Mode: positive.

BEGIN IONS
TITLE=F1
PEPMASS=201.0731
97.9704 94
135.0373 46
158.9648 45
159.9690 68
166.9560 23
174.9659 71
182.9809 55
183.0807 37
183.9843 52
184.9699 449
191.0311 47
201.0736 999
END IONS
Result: Likely inorganic or metal-containing ion. A better scan would help confirm this. (p = 0.77). tR 1.3 min.

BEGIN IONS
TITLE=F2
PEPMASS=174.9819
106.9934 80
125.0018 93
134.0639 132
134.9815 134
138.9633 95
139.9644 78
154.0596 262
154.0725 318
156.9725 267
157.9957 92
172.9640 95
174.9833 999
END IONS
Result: Likely inorganic or metal-containing ion. A better scan would help confirm this. (p = 0.78). tR 1.3 min.

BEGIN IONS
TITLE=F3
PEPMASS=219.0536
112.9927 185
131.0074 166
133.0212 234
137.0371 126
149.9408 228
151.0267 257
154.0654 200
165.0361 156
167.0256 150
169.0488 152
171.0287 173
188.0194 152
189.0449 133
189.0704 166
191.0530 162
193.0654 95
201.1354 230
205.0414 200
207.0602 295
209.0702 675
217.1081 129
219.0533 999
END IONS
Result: Tentative composition C14H7N2O+. Another ion of the same compound would help confirm this. Some main peaks are unassigned, so the spectrum may be mixed. tR 1.3 min.

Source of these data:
Source: Homo sapiens
MS platform: maXis
Preparation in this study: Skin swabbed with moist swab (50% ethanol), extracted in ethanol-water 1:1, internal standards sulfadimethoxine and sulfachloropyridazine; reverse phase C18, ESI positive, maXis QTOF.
Clinical group: healthy
Extract: ethanol-water 1:1
Material: facial skin swab
Method: C18 reverse phase, ESI positive, maXis
Data set: Shiseido skin samples
Keywords: skin, beauty products
Accession: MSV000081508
